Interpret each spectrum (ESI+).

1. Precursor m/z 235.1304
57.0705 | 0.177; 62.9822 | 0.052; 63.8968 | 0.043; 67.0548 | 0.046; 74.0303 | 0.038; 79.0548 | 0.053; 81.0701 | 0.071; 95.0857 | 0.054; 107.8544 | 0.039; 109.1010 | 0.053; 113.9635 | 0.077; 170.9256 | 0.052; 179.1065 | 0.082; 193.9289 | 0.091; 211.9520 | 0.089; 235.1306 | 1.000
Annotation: Tentative composition C12H20NaO3+. This spectrum alone may not be enough to confirm it. Confidence 0.79. Retention 875 s.
Peak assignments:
  57.0705: C4H9+
  67.0548: C5H7+
  79.0548: C6H7+
  81.0701: C6H9+
  95.0857: C7H11+
  109.1010: C8H13+
  179.1065: C11H15O2+ (CH5NaO lost)
  235.1306: C12H20NaO3+ (precursor)
Chance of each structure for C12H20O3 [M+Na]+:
  0.21 Dihydrojasmonic Acid, CCCCCC1C(=O)CCC1CC(=O)O
  0.79 other

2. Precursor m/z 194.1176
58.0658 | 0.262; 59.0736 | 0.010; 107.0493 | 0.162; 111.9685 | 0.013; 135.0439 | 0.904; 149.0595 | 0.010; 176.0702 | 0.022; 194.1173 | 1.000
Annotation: [M]+ of C11H16NO2; best candidate, uncertain: (4-carboxyphenyl)methyl-trimethylazanium, C[N+](C)(C)Cc1ccc(C(=O)O)cc1. Confidence 0.58. Retention 875 s.
Peak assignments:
  58.0658: C3H8N+
  107.0493: C7H7O+ (C4H9NO lost)
  135.0439: C8H7O2+ (C3H9N lost)
  194.1173: C11H16NO2+ (precursor)
Chance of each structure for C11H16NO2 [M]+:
  0.58 (4-carboxyphenyl)methyl-trimethylazanium, C[N+](C)(C)Cc1ccc(C(=O)O)cc1
  0.06 (3-carboxyphenyl)methyl-trimethylazanium, C[N+](C)(C)Cc1cccc(C(=O)O)c1
  0.36 other

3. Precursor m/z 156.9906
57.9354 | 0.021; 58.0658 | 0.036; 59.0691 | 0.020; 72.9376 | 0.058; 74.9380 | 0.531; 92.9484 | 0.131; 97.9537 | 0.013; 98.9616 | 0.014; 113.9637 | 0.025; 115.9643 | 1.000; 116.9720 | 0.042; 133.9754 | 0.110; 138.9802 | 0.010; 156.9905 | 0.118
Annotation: Likely inorganic or metal-containing ion. Confidence 0.80. Retention 877 s.

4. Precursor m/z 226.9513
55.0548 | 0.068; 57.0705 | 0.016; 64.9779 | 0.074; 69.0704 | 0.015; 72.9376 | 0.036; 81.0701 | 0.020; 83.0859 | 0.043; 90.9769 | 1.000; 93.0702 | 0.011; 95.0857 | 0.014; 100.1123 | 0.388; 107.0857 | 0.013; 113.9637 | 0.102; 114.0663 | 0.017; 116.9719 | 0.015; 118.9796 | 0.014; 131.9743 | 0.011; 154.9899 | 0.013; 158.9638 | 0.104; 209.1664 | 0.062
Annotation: Reads as salt cluster ion (C3H3O6Na4+). Confidence 0.97. Retention 877 s.

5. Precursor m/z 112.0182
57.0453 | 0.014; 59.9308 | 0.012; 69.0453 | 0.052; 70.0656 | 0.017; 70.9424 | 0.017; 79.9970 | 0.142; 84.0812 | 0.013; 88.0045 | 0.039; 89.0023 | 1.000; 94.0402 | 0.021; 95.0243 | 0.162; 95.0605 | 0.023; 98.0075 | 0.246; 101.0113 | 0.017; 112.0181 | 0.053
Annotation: Formula: undetermined. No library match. Retention 877 s.

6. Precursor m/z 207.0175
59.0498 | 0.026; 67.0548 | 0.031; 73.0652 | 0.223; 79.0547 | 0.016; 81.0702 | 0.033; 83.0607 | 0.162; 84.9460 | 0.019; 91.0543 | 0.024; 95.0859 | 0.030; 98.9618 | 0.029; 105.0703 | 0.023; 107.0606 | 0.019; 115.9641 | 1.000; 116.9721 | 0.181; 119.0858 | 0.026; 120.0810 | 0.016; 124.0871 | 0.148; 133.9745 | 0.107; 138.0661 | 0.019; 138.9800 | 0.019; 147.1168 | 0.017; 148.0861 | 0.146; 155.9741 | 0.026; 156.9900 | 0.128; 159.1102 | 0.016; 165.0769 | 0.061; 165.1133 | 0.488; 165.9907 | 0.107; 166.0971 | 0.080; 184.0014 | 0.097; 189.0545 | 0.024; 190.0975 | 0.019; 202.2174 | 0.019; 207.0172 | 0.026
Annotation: Low-mass fragments fit 83.0607 C4H7N2+. Formula: undetermined. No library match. Retention 877 s.

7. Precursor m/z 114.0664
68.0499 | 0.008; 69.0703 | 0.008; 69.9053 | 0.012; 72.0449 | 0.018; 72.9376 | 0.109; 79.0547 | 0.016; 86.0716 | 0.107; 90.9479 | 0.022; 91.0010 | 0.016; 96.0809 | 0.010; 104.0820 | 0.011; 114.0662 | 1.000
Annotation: [M+H]+ of C4H7N3O, probably Creatinine, CN1CC(=O)NC1=N. Retention 878 s.

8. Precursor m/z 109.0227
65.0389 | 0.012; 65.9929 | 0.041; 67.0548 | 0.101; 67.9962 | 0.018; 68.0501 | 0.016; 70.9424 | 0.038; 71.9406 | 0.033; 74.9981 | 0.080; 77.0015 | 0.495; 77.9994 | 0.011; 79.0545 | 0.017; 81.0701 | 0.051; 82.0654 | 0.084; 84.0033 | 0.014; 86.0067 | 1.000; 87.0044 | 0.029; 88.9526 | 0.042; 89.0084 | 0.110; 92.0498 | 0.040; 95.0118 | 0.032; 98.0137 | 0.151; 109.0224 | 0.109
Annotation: Formula: undetermined. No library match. Retention 880 s.

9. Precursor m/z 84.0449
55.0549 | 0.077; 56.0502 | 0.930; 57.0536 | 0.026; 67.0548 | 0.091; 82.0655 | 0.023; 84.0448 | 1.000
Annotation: Neutral losses: CO to 56.0502. Formula: undetermined. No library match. Retention 880 s.

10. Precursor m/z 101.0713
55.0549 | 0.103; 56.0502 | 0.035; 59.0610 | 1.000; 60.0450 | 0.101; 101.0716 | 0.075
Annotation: Likely formula C4H8N2O ([M+H]+, ion C4H9N2O+). Confidence 0.89. Retention 881 s.
Peak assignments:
  59.0610: C2H7N2+ (C2H2O lost)
  60.0450: C2H6NO+ (C2H3N lost)
  101.0716: C4H9N2O+ (precursor)

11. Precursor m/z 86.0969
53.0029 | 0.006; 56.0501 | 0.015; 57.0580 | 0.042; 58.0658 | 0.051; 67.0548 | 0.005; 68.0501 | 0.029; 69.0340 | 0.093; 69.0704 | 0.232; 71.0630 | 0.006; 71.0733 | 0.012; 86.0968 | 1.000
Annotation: Neutral losses: NH3 to 69.0704, C2H4 to 58.0658. Low-mass fragments fit 69.0704 C5H9+. Formula: undetermined. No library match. Retention 881 s.

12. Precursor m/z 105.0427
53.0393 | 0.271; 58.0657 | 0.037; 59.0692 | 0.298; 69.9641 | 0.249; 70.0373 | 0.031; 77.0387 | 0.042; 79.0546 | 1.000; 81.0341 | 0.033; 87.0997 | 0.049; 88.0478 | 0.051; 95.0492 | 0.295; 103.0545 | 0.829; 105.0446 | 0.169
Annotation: Formula: undetermined. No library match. Retention 882 s.

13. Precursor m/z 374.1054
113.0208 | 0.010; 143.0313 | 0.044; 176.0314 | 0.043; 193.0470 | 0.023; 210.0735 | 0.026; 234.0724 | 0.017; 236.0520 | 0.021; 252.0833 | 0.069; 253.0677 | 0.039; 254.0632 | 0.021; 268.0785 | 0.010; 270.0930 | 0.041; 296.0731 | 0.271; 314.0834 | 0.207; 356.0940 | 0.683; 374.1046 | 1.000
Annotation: Likely formula C13H21NO10 ([M+Na]+, ion C13H21NNaO10+). Retention 882 s.

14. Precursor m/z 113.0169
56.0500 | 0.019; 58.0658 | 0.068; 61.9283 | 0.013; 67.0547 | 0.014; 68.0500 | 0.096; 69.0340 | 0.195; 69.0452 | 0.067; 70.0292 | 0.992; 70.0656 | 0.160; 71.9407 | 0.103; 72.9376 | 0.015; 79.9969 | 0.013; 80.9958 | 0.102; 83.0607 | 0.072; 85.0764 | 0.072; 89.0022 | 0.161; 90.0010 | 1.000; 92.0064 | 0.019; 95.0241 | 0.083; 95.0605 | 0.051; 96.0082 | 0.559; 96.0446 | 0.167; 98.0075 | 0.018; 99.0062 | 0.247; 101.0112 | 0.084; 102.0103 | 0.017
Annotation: Formula: undetermined. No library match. Retention 883 s.

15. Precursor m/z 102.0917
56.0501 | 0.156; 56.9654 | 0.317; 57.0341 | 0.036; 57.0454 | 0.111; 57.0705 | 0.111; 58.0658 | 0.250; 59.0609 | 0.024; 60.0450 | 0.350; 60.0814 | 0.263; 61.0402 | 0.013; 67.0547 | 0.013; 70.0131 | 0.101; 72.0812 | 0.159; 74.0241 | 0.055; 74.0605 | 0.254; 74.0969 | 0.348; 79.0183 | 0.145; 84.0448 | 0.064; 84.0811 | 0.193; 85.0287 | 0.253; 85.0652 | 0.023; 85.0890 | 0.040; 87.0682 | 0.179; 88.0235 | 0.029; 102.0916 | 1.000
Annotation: Tentative composition C5H12NO+. Confidence 0.77. Retention 883 s.
Peak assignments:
  56.0501: C3H6N+ (C2H6O lost)
  57.0341: C3H5O+ (C2H7N lost)
  57.0705: C4H9+ (CH3NO lost)
  58.0658: C3H8N+ (C2H4O lost)
  60.0450: C2H6NO+ (C3H6 lost)
  60.0814: C3H10N+ (C2H2O lost)
  72.0812: C4H10N+ (CH2O lost)
  74.0605: C3H8NO+ (C2H4 lost)
  74.0969: C4H12N+ (CO lost)
  84.0811: C5H10N+ (H2O lost)
  85.0652: C5H9O+ (NH3 lost)
  102.0916: C5H12NO+ (precursor)

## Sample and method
MS platform: Q Exactive Plus
Study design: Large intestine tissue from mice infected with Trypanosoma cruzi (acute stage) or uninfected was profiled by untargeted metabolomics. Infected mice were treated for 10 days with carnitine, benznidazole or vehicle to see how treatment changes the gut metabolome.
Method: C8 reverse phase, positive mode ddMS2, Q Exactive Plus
Run type: blank
Dataset: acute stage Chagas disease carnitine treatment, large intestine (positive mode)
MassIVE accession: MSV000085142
